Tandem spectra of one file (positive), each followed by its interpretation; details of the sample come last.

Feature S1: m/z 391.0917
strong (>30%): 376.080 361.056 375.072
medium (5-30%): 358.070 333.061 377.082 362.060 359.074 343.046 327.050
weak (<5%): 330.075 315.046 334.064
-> Reads as metal adduct ion. RT = 637 s

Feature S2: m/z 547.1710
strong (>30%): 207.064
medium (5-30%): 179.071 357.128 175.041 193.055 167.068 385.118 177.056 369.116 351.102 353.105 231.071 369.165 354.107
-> Tentative composition C23H31O15+. RT = 419 s.
Peak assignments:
  167.068 C9H11O3+
  177.056 C10H9O3+
  179.071 C10H11O3+
  207.064 C11H11O4+
  231.071 C6H15O9+
  369.116 C17H21O9+

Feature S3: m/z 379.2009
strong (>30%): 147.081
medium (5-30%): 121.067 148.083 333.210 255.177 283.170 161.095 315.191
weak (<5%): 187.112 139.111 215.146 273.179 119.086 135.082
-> Tentative composition C23H27N2O3+. RT = 589 s.
Peak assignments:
  139.111 C9H15O+
  147.081 C10H11O+
  161.095 C11H13O+
  187.112 C13H15O+
  255.177 C18H23O+
  283.170 C19H23O2+

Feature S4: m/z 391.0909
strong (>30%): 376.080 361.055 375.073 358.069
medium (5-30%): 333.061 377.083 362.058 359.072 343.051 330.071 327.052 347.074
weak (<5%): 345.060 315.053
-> Reads as metal adduct ion. RT = 636 s

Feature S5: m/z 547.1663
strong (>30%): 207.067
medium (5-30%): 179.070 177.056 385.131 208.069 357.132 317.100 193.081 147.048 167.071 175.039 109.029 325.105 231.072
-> Tentative composition C23H31O15+. RT = 417 s.
Peak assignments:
  109.029 C6H5O2+
  167.071 C9H11O3+
  175.039 C10H7O3+
  177.056 C10H9O3+
  179.070 C10H11O3+
  207.067 C11H11O4+
  231.072 C6H15O9+
  317.100 C17H17O6+
  357.132 C20H21O6+

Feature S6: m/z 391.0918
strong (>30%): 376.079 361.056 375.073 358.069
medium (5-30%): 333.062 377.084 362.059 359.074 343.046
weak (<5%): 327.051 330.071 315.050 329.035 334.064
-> Reads as metal adduct ion. RT = 638 s

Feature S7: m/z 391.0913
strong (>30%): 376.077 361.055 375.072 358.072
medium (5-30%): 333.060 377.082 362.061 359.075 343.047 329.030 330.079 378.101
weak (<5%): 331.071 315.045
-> Reads as metal adduct ion. RT = 635 s

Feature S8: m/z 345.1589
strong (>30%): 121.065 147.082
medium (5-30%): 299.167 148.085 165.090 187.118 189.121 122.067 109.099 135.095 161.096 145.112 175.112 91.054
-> Tentative composition C22H21N2O2+. RT = 554 s.
Peak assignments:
  91.054 C7H7+
  109.099 C8H13+
  121.065 C8H9O+
  147.082 C10H11O+
  161.096 C11H13O+
  165.090 C10H13O2+
  175.112 C12H15O+
Structure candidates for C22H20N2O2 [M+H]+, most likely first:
  COc1ccc(Cn2c(-c3ccc(OC)cc3)nc3ccccc32)cc1 (39%)
  other (61%)

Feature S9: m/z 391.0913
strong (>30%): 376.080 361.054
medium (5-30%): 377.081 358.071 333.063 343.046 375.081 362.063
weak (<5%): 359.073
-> Reads as metal adduct ion. RT = 605 s

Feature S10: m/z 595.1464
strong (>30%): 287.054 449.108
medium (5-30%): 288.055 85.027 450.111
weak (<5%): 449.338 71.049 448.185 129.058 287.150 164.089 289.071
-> C30H27O13+; most likely C30H26O13 as [M+H]+. No structure assigned. Likely class: Flavonoids. RT = 346 s.
Peak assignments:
  71.049 C4H7O+
  85.027 C4H5O2+
  287.054 C15H11O6+
  449.108 C21H21O11+
Structure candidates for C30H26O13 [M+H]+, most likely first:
  Tiliroside, O=C(C=Cc1ccc(O)cc1)OCC1OC(Oc2c(-c3ccc(O)cc3)oc3cc(O)cc(O)c3c2=O)C(O)C(O)C1O (10%)
  buddlenoid A, O=C(C=Cc1ccc(O)cc1)OCC1OC(Oc2cc(O)c3c(=O)c(O)c(-c4ccc(O)cc4)oc3c2)C(O)C(O)C1O (5%)
  O=C(C=Cc1ccc(O)cc1)OCC1OC(Oc2cc3c(O)cc(=O)cc-3oc2-c2ccc(O)c(O)c2)C(O)C(O)C1O (4%)
  7-O-(4-Hydroxycinnamoyl) astragalin, O=C(C=Cc1ccc(O)cc1)Oc1cc(O)c2c(=O)c(OC3OC(CO)C(O)C(O)C3O)c(-c3ccc(O)cc3)oc2c1 (3%)
  other (78%)

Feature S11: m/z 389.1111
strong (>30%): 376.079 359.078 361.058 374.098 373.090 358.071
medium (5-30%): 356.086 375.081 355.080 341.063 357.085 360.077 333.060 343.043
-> Reads as metal adduct ion. RT = 611 s

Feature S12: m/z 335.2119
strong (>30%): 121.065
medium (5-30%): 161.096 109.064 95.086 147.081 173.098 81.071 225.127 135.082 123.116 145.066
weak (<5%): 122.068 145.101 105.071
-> Tentative composition C22H27N2O+. RT = 610 s.
Peak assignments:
  81.071 C6H9+
  95.086 C7H11+
  105.071 C8H9+
  109.064 C7H9O+
  121.065 C8H9O+
  123.116 C9H15+
  145.066 C10H9O+
  145.101 C11H13+
  147.081 C10H11O+
  161.096 C11H13O+
  173.098 C12H13O+
  225.127 C16H17O+

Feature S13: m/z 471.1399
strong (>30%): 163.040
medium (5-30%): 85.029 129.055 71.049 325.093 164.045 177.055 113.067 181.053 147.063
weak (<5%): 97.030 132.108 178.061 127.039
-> Reads as metal adduct ion. RT = 357 s

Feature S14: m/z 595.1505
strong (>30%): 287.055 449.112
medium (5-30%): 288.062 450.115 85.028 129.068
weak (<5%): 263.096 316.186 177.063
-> C30H27O13+; most likely C30H26O13 as [M+H]+. No structure assigned. Likely class: Flavonoids. RT = 344 s.
Peak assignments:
  85.028 C4H5O2+
  287.055 C15H11O6+
  449.112 C21H21O11+
Structure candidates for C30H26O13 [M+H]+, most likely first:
  Tiliroside, O=C(C=Cc1ccc(O)cc1)OCC1OC(Oc2c(-c3ccc(O)cc3)oc3cc(O)cc(O)c3c2=O)C(O)C(O)C1O (10%)
  buddlenoid A, O=C(C=Cc1ccc(O)cc1)OCC1OC(Oc2cc(O)c3c(=O)c(O)c(-c4ccc(O)cc4)oc3c2)C(O)C(O)C1O (5%)
  O=C(C=Cc1ccc(O)cc1)OCC1OC(Oc2cc3c(O)cc(=O)cc-3oc2-c2ccc(O)c(O)c2)C(O)C(O)C1O (4%)
  7-O-(4-Hydroxycinnamoyl) astragalin, O=C(C=Cc1ccc(O)cc1)Oc1cc(O)c2c(=O)c(OC3OC(CO)C(O)C(O)C3O)c(-c3ccc(O)cc3)oc2c1 (3%)
  other (78%)

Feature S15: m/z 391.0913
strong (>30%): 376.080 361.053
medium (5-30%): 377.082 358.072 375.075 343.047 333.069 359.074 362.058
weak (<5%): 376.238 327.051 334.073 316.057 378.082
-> Reads as metal adduct ion. RT = 605 s

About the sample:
Sample origin: Eremophila pungens
Instrument: micrOTOF-Q II
Preparation in this study: Leaf material extracted (weight normalised), 50% acetonitrile extract, LC-MS/MS on micrOTOF-Q II, used for feature-based molecular networking.
Run details: material: leaf extract; phylogenetic clade: h12; setting: eremean
Data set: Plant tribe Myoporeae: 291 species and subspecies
